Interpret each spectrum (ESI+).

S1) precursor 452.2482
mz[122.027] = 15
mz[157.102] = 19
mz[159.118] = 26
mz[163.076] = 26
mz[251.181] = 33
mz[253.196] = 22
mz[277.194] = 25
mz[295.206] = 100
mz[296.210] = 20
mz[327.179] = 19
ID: Likely formula C24H37NO5S ([M+H]+, ion C24H38NO5S+). (p = 0.74). Retention time: 270 s.
Assigned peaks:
327.179 = C21H27OS+
295.206 = C21H27O+
277.194 = C21H25+
253.196 = C19H25+
251.181 = C19H23+
163.076 = C10H11O2+
159.118 = C12H15+
157.102 = C12H13+
122.027 = C3H8NO2S+

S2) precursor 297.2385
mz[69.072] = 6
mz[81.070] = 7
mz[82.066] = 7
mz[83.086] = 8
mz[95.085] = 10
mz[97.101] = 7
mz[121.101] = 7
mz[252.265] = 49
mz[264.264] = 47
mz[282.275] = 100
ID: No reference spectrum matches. Formula: undetermined. By mass alone: 97.101 C7H13+, 83.086 C6H11+, 69.072 C5H9+. Retention time: 380 s.

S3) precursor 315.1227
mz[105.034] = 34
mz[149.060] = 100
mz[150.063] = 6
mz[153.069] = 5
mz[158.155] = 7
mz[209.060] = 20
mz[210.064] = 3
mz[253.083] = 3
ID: [M+H]+ of C18H18O5; best candidate, uncertain: Diethylene glycol dibenzoate, O=C(OCCOCCOC(=O)c1ccccc1)c1ccccc1. Likely class: Benzene and substituted derivatives. (p = 0.52). Retention time: 292 s.
Candidates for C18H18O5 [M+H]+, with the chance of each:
Diethylene glycol dibenzoate, O=C(OCCOCCOC(=O)c1ccccc1)c1ccccc1, p=52%
O=C(OCCOCCO)c1ccc(C(=O)c2ccccc2)cc1 (in silico), p=8%
other, p=40%
Assigned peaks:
209.060 = C14H9O2+
153.069 = C12H9+
149.060 = C9H9O2+
105.034 = C7H5O+

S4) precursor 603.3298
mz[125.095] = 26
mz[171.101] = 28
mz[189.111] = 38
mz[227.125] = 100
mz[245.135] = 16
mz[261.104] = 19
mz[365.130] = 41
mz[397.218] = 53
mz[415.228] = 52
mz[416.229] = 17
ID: Best ion formula, uncertain: C30H49O12+. The selected precursor is its M+2 isotope peak. Retention time: 352 s.

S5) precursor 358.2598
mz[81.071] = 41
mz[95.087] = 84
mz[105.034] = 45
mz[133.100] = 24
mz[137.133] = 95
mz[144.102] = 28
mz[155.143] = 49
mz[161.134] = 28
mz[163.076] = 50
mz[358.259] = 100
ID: Best ion formula, uncertain: C19H36NO5+. (p = 0.76). Retention time: 283 s.
Assigned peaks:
358.259 = precursor
163.076 = C10H11O2+
161.134 = C12H17+
155.143 = C10H19O+
144.102 = C7H14NO2+
137.133 = C10H17+
133.100 = C10H13+
105.034 = C7H5O+
95.087 = C7H11+
81.071 = C6H9+

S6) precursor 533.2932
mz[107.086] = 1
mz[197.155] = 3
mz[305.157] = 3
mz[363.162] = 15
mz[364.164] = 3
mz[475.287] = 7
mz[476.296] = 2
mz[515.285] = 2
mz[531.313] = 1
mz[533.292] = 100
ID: Likely formula C24H46O11 ([M+Na]+, ion C24H46NaO11+). Likely class: Carboxylic acids and derivatives. (p = 0.82). Retention time: 310 s.
Assigned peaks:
533.292 = precursor
515.285 = C24H44NaO10+
363.162 = C14H28NaO9+
197.155 = C12H21O2+
107.086 = C8H11+

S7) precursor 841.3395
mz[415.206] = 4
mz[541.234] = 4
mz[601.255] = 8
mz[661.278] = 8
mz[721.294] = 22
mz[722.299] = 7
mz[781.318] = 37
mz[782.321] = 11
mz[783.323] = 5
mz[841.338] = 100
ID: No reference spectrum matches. Formula: undetermined. Mass differences fit C2H4O2 to 781.318, C6H12O6 to 661.278. Retention time: 347 s.

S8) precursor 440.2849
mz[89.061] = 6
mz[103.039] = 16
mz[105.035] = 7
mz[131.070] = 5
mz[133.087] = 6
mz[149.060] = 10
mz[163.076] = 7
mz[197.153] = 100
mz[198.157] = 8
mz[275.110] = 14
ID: Best ion formula, uncertain: C20H42NO9+. This scan alone may not settle the call. (p = 0.74). Retention time: 305 s.
Assigned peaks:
197.153 = C12H21O2+
163.076 = C10H11O2+
149.060 = C9H9O2+
133.087 = C6H13O3+
131.070 = C6H11O3+
105.035 = C7H5O+
103.039 = C4H7O3+
89.061 = C4H9O2+

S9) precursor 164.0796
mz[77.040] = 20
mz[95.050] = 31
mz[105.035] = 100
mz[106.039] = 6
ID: Composition C10H11O2+; not identified further. The selected precursor is its M+1 isotope peak. (p = 0.97). Retention time: 272 s.

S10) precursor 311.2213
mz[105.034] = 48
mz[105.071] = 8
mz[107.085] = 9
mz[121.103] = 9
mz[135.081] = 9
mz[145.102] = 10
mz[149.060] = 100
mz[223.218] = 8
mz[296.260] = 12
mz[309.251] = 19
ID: Best ion formula, uncertain: C18H31O4+. (p = 0.60). Retention time: 298 s.
Assigned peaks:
149.060 = C9H9O2+
145.102 = C11H13+
135.081 = C9H11O+
121.103 = C9H13+
107.085 = C8H11+
105.071 = C8H9+
105.034 = C7H5O+

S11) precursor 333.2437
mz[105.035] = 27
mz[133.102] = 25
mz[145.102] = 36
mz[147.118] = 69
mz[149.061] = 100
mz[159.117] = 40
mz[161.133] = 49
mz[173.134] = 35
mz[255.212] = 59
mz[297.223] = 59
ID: Best ion formula, uncertain: C21H33O3+. (p = 0.71). Retention time: 274 s.
Candidates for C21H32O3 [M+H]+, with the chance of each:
17alpha-hydroxypregnenolone, CC(=O)C1(O)CCC2C3CC=C4CC(O)CCC4(C)C3CCC21C, p=6%
Alfaxalone, CC(=O)C1CCC2C3CCC4CC(O)CCC4(C)C3C(=O)CC12C, p=4%
other, p=90%
Assigned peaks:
297.223 = C21H29O+
255.212 = C19H27+
173.134 = C13H17+
161.133 = C12H17+
159.117 = C12H15+
149.061 = C9H9O2+
147.118 = C11H15+
145.102 = C11H13+
133.102 = C10H13+
105.035 = C7H5O+

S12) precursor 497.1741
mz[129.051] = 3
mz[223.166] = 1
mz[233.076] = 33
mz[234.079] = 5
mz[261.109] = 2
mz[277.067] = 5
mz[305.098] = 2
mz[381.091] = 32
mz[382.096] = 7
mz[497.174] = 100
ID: Composition C25H30NaO9+; not identified further. This scan alone may not settle the call. Retention time: 342 s.

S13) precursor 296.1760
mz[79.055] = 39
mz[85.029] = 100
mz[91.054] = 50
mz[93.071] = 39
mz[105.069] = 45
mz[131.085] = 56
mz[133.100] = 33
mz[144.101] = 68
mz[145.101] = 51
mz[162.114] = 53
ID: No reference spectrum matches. Formula: undetermined. Retention time: 326 s.

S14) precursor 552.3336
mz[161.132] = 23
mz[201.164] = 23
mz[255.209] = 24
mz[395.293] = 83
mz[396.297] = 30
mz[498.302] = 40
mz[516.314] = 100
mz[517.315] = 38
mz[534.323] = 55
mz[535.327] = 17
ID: Best ion formula, uncertain: C30H50NO6S+. This scan alone may not settle the call. (p = 0.81). Retention time: 314 s.
Assigned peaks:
534.323 = C30H48NO5S+
516.314 = C30H46NO4S+
498.302 = C30H44NO3S+
395.293 = C27H39O2+
255.209 = C19H27+
201.164 = C15H21+
161.132 = C12H17+

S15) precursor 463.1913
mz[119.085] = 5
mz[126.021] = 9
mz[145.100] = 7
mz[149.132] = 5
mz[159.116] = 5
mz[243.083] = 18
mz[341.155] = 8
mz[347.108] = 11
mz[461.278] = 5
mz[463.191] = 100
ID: Best ion formula, uncertain: C22H32NaO9+. This scan alone may not settle the call. (p = 0.71). Retention time: 324 s.
Assigned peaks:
463.191 = precursor
341.155 = C15H26NaO7+

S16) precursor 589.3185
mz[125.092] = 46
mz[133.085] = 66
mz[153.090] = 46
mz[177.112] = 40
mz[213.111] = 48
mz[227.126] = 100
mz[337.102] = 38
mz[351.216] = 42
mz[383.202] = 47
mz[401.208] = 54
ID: Best ion formula, uncertain: C29H49O12+. Retention time: 341 s.
Assigned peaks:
401.208 = C16H33O11+
351.216 = C20H31O5+
227.126 = C12H19O4+
213.111 = C11H17O4+
177.112 = C8H17O4+
153.090 = C9H13O2+
133.085 = C6H13O3+

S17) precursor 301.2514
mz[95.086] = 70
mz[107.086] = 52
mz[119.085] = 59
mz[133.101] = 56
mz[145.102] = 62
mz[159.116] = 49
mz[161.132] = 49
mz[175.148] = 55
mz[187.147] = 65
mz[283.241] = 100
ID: Best ion formula, uncertain: C21H33O+. (p = 0.66). Retention time: 314 s.
Candidates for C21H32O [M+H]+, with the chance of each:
Allylestrenol, C=CCC1(O)CCC2C3CCC4=CCCCC4C3CCC21C, p=9%
5alpha-Pregn-2-en-20-one, CC(=O)C1CCC2C3CCC4CC=CCC4(C)C3CCC12C, p=3%
other, p=88%
Assigned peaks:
283.241 = C21H31+
187.147 = C14H19+
175.148 = C13H19+
161.132 = C12H17+
159.116 = C12H15+
145.102 = C11H13+
133.101 = C10H13+
119.085 = C9H11+
107.086 = C8H11+
95.086 = C7H11+

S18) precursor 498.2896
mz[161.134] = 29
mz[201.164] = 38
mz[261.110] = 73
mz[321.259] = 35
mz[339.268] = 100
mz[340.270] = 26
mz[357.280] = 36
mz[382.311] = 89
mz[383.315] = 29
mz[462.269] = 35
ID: Best ion formula, uncertain: C26H44NO6S+. (p = 0.53). Retention time: 285 s.
Assigned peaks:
462.269 = C26H40NO4S+
339.268 = C24H35O+
201.164 = C15H21+
161.134 = C12H17+

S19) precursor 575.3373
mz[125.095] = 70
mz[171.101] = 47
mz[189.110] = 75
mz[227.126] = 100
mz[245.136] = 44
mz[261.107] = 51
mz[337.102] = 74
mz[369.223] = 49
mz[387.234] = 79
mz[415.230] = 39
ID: Best ion formula, uncertain: C29H51O11+. Some main peaks are unassigned, so the spectrum may be mixed. Retention time: 344 s.

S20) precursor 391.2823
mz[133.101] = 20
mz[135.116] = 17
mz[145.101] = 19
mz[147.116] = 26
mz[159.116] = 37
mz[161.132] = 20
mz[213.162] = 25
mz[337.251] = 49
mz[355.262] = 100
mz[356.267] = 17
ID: Likely formula C24H38O4 ([M+H]+, ion C24H39O4+). Likely class: Steroids and steroid derivatives. This scan alone may not settle the call. (p = 0.76). Retention time: 317 s.
Candidates, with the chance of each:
CC(CCC(=O)O)C1CCC2C3CC(=O)C4CC(O)CCC4(C)C3CCC12C as [M+H]+, p=14%
3beta,7beta-Dihydroxychol-5-en-24-oic Acid, CC(CCC(=O)O)C1CCC2C3C(O)C=C4CC(O)CCC4(C)C3CCC12C as [M+H]+, p=6%
Muricholic acid, CC(CCC(=O)O)C1CCC2C3C(O)C(O)C4CC(O)CCC4(C)C3CCC12C as [M+H-H2O]+, p=4%
12alpha-hydroxy-3-oxo-5beta-cholan-24-oate, CC(CCC(=O)O)C1CCC2C3CCC4CC(=O)CCC4(C)C3CC(O)C12C as [M+H]+, p=3%
other, p=73%
Assigned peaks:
355.262 = C24H35O2+
337.251 = C24H33O+
161.132 = C12H17+
159.116 = C12H15+
147.116 = C11H15+
145.101 = C11H13+
135.116 = C10H15+
133.101 = C10H13+

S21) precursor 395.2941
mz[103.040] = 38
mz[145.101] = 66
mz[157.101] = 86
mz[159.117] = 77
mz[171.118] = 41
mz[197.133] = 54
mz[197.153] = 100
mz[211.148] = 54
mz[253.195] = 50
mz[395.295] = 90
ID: Best ion formula, uncertain: C27H39O2+. This scan alone may not settle the call. (p = 0.73). Retention time: 301 s.
Assigned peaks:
395.295 = precursor
253.195 = C19H25+
211.148 = C16H19+
197.153 = C12H21O2+
197.133 = C15H17+
171.118 = C13H15+
159.117 = C12H15+
157.101 = C12H13+
145.101 = C11H13+

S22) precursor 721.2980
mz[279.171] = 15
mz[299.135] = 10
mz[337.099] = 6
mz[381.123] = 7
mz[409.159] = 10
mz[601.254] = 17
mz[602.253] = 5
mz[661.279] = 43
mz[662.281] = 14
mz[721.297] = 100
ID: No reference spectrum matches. Formula: undetermined. Mass differences fit C2H4O2 to 661.279. Retention time: 347 s.

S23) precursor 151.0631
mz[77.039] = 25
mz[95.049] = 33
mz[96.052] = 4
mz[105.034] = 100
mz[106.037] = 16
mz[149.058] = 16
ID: Likely formula C6H6N4O ([M+H]+, ion C6H7N4O+). This scan alone may not settle the call. (p = 0.81). Retention time: 363 s.

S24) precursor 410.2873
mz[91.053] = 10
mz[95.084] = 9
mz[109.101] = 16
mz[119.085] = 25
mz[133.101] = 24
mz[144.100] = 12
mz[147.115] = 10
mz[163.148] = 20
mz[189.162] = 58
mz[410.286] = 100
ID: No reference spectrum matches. Formula: undetermined. Retention time: 342 s.

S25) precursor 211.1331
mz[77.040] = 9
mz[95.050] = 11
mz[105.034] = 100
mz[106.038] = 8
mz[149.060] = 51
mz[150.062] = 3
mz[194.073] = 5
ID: Likely formula C12H18O3 ([M+H]+, ion C12H19O3+). (p = 0.84). Retention time: 297 s.
Assigned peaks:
149.060 = C9H9O2+
105.034 = C7H5O+
95.050 = C6H7O+
77.040 = C6H5+

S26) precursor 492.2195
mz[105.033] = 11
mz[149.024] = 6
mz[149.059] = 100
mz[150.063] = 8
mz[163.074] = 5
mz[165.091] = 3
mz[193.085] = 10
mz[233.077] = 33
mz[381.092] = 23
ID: Best ion formula, uncertain: C25H34NO9+. This ion alone may not settle the call. Retention time: 341 s.

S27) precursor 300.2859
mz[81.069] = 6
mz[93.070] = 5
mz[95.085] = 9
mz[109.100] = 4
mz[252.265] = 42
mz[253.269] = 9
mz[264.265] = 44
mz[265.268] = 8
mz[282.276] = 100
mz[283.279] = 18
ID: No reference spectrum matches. Formula: undetermined. Mass differences fit H2O to 282.276, 2 H2O to 264.265. Retention time: 377 s.

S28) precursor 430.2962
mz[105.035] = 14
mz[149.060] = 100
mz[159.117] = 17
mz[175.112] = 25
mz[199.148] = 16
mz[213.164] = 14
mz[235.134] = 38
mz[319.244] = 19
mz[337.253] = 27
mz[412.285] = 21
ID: Best ion formula, uncertain: C26H40NO4+. May be an in-source fragment. (p = 0.88). Retention time: 287 s.
Assigned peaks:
412.285 = C26H38NO3+
337.253 = C24H33O+
319.244 = C24H31+
235.134 = C14H19O3+
213.164 = C16H21+
199.148 = C15H19+
175.112 = C12H15O+
159.117 = C12H15+
149.060 = C9H9O2+
105.035 = C7H5O+

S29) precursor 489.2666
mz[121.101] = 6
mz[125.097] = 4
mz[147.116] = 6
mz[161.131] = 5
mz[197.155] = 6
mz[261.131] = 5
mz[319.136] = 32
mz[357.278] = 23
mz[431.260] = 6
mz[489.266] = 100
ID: Likely formula C22H42O10 ([M+Na]+, ion C22H42NaO10+). This scan alone may not settle the call. (p = 0.72). Retention time: 308 s.
Assigned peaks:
489.266 = precursor
431.260 = C20H40NaO8+
319.136 = C12H24NaO8+
197.155 = C12H21O2+
125.097 = C8H13O+

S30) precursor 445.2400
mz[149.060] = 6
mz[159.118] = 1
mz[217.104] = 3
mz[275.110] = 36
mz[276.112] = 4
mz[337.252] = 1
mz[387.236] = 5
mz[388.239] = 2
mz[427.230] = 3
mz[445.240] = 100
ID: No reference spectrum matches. Formula candidates: C21H37N2O6S+ 0.11. Retention time: 303 s.

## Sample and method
Organism or sample type: Homo sapiens
Acquired on: maXis
Preparation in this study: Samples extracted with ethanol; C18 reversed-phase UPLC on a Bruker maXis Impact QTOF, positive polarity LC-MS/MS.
Clinical group: healthy late preterm infant
Method: C18 RP-UPLC maXis Impact positive mode
Material: feces
